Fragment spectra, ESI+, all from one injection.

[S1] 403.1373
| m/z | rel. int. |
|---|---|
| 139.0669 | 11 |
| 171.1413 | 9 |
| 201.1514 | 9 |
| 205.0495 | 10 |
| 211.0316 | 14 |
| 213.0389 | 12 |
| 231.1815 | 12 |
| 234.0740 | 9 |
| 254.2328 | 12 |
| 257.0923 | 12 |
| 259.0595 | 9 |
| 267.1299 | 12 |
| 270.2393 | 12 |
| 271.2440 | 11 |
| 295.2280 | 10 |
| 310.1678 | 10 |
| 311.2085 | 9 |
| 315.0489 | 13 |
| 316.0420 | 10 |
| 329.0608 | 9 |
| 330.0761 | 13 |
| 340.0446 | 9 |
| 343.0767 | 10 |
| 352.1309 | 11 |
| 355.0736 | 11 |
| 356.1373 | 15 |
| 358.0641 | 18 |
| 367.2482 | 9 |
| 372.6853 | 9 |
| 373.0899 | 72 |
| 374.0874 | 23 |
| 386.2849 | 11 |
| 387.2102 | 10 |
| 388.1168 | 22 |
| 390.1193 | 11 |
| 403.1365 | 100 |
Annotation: [M+H]+ of C21H22O8; a weak lead is Nobiletin, COc1ccc(-c2cc(=O)c3c(OC)c(OC)c(OC)c(OC)c3o2)cc1OC or something close to it. Eluted at 293 s.

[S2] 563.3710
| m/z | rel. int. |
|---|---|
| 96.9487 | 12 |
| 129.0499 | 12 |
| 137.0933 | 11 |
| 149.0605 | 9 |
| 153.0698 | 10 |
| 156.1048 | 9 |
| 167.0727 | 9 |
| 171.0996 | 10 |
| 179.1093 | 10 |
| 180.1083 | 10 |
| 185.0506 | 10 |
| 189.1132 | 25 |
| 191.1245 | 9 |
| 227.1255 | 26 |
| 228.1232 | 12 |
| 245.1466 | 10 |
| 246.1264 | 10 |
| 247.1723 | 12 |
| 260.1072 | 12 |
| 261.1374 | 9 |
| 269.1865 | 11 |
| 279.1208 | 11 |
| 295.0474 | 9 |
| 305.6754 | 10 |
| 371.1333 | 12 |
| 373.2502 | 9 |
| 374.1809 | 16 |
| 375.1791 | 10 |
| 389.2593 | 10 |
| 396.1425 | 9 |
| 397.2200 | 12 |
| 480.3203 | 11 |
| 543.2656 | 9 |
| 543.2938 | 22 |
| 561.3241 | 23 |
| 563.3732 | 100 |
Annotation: Ion formula probably C27H56NaO10+. This ion alone may not settle the call. Eluted at 294 s.

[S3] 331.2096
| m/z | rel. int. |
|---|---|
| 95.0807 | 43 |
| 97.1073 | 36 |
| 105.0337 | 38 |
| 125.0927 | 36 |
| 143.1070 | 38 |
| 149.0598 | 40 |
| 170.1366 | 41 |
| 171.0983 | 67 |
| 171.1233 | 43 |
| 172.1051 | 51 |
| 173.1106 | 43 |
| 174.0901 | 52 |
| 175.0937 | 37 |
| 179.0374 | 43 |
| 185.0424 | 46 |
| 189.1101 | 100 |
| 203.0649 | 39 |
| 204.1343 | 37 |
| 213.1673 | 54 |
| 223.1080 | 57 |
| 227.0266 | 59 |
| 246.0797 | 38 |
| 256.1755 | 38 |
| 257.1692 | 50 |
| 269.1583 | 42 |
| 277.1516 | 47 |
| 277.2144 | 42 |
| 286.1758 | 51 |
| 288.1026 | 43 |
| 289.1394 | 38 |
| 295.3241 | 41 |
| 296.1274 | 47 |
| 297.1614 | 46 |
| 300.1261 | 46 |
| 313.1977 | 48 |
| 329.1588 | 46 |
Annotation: Precursor loses H2O to 313.1977. Ion formula probably C17H31O6+. This scan alone may not settle the call. Much of the strong signal is not assigned to this ion. Eluted at 294 s.

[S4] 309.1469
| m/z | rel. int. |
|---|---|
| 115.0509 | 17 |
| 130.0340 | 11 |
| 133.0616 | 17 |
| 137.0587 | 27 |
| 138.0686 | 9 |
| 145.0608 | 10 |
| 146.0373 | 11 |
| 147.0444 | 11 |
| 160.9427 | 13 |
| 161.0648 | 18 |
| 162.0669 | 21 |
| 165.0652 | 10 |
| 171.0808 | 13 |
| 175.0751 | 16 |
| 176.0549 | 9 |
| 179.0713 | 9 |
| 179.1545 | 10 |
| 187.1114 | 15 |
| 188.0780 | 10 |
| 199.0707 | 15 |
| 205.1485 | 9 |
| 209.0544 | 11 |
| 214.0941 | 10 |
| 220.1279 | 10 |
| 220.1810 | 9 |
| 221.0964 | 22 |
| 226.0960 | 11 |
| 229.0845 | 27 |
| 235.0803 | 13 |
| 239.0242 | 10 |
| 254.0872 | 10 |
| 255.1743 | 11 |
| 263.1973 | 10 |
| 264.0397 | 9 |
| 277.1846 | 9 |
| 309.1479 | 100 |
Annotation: Ion formula probably C20H21O3+. Eluted at 297 s.

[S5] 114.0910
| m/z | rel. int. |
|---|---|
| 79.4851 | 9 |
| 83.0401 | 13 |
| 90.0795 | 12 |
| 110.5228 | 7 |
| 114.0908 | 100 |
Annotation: Ion formula probably C6H12NO+. This scan alone may not settle the call. Eluted at 297 s.

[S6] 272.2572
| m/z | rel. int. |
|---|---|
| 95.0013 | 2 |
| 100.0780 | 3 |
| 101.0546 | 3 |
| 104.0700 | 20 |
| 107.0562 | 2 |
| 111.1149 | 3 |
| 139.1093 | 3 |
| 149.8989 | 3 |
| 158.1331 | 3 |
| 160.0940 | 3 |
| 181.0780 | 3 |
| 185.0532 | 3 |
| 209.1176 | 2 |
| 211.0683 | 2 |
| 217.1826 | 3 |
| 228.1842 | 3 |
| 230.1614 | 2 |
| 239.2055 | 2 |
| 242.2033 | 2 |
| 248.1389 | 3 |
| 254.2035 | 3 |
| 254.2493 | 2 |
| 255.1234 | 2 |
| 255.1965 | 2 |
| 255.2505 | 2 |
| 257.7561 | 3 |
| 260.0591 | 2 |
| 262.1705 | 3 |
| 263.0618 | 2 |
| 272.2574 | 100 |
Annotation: Composition C16H34NO2+; not identified further. Eluted at 297 s.

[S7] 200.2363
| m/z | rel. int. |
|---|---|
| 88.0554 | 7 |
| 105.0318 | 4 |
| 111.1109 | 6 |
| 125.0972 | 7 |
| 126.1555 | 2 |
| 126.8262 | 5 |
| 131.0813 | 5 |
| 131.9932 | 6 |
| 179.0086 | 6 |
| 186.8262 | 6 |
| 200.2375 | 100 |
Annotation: Ion formula probably C13H30N+. Eluted at 300 s.

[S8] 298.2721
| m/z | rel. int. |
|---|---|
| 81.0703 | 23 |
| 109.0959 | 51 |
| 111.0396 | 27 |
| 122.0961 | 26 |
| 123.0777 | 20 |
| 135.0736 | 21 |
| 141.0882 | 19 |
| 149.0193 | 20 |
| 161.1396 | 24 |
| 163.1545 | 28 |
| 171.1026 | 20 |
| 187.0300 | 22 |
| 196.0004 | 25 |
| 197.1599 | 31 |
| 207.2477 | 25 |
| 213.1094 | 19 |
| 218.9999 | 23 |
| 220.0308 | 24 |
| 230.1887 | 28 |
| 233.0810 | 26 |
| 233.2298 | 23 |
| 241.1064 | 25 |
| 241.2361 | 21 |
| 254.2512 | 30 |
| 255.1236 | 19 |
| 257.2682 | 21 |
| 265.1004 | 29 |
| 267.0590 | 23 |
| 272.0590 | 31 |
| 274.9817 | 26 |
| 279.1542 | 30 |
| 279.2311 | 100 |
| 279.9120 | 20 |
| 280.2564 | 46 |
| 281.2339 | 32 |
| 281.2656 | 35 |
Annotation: Ion formula probably C18H36NO2+. Much of the strong signal is not assigned to this ion. Eluted at 301 s.

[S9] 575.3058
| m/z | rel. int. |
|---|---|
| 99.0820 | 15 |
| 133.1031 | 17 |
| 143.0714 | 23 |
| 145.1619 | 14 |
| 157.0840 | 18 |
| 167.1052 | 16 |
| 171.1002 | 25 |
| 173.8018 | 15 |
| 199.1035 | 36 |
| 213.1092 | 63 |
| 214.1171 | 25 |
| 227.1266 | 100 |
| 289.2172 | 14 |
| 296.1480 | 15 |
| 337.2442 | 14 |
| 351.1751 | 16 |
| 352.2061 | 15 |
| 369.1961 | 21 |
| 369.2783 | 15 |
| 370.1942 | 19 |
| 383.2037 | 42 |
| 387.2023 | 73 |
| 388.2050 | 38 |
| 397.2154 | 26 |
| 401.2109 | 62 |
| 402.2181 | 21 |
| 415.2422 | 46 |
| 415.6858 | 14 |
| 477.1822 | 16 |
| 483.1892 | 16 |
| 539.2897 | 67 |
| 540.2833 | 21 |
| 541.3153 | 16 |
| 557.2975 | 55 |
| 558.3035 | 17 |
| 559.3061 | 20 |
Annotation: Precursor loses H2O to 557.2975. Ranked ion formulas (unconfirmed): C32H44N2NaO6+ 0.14. Eluted at 302 s.

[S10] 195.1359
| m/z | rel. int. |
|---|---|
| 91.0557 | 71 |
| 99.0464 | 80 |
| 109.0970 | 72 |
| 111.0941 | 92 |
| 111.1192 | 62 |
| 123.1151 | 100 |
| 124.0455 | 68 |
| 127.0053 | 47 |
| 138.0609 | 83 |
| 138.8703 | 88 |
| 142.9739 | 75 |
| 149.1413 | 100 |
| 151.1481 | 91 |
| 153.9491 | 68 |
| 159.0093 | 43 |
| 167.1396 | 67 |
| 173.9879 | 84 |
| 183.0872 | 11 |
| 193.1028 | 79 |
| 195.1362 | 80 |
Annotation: Ion formula probably C12H19O2+. This scan alone may not settle the call. Much of the strong signal is not assigned to this ion. Eluted at 303 s.

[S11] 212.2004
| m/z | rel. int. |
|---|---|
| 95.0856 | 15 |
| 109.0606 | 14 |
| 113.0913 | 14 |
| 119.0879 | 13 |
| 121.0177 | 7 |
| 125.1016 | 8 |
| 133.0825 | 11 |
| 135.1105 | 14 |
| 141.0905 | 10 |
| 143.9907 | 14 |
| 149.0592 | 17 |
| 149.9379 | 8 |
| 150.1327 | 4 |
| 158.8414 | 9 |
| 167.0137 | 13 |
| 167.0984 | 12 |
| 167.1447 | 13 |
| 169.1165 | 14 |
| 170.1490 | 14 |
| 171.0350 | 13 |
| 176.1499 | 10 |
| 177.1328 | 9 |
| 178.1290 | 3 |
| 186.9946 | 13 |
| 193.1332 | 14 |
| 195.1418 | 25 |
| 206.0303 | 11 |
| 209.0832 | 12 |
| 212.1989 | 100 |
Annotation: Ion formula probably C13H26NO+. Much of the strong signal is not assigned to this ion. Eluted at 303 s.

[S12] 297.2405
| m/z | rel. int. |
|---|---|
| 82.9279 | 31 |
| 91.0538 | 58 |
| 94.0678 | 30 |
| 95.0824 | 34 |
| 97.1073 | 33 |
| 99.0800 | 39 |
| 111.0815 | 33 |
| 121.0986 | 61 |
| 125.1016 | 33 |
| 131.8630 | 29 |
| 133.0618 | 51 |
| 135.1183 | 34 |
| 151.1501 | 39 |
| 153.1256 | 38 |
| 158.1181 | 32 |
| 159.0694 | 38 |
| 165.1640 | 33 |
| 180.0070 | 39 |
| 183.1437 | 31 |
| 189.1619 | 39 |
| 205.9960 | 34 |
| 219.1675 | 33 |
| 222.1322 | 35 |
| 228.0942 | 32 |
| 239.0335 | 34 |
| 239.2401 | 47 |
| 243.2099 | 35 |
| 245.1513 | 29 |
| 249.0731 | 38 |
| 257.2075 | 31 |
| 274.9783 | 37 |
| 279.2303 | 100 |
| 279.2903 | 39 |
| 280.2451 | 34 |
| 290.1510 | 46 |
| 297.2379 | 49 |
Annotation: Precursor loses H2O to 279.2303, 3 H2O to 243.2099. Ion formula probably C18H33O3+. Much of the strong signal is not assigned to this ion. Eluted at 303 s.

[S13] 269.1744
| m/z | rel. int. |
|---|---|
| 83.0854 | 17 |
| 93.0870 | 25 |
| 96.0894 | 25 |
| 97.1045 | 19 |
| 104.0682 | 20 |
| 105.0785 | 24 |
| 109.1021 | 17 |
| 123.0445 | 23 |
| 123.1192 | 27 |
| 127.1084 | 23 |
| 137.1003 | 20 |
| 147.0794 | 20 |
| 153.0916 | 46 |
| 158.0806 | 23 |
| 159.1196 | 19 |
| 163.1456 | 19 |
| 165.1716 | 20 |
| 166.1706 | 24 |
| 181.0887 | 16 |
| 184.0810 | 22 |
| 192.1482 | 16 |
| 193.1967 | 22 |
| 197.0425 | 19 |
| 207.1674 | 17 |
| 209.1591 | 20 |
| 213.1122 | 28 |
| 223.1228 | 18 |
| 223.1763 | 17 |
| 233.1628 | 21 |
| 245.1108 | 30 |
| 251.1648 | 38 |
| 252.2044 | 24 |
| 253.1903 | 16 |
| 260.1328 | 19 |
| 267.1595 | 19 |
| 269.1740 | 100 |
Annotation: Precursor loses H2O to 251.1648, C4H8 to 213.1122. Likely formula C15H24O4 ([M+H]+, ion C15H25O4+). Much of the strong signal is not assigned to this ion. Eluted at 304 s.

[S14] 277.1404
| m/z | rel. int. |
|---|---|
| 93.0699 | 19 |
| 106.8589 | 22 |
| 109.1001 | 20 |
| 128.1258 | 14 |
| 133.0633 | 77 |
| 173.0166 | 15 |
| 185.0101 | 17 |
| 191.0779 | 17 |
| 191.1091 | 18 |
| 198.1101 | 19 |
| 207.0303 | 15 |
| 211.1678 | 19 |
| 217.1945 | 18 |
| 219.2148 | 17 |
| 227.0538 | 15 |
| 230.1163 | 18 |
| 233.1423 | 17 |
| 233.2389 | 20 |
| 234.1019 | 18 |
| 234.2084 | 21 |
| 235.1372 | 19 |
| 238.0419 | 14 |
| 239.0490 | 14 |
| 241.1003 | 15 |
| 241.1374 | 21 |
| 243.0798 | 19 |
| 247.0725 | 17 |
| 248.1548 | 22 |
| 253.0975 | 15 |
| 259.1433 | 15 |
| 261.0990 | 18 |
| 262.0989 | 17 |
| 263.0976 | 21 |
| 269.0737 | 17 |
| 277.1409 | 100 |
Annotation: Ion formula probably C14H22NaO4+. This ion alone may not settle the call. Much of the strong signal is not assigned to this ion. Eluted at 305 s.

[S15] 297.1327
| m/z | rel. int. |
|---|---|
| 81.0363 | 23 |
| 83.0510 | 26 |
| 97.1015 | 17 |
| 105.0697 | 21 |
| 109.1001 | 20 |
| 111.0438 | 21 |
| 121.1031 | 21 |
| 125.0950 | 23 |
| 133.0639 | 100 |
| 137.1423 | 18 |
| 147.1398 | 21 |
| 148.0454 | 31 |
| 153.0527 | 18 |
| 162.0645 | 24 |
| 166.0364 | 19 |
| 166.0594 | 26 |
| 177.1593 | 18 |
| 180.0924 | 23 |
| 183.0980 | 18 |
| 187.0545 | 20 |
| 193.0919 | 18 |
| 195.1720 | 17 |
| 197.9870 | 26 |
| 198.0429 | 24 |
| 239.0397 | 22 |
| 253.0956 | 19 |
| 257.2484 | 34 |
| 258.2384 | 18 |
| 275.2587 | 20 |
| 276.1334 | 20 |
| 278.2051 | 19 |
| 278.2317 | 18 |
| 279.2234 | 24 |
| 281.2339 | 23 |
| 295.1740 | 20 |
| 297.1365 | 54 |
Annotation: Small ions: 105.0697 C8H9+, 97.1015 C7H13+. Eluted at 307 s.

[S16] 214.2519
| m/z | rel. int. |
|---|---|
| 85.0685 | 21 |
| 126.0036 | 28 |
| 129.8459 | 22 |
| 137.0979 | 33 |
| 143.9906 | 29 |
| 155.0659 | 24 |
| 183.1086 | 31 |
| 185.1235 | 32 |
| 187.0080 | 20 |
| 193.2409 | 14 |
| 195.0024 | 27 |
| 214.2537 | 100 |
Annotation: Ion formula probably C14H32N+. Much of the strong signal is not assigned to this ion. Eluted at 308 s.

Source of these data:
Species: Homo sapiens
Mass spectrometer: maXis
This injection: material: skin swab, middle finger; method: C18 reverse phase, ESI positive, maXis Impact HD; clinical group: healthy; extract: ethanol-water (1:1)
Data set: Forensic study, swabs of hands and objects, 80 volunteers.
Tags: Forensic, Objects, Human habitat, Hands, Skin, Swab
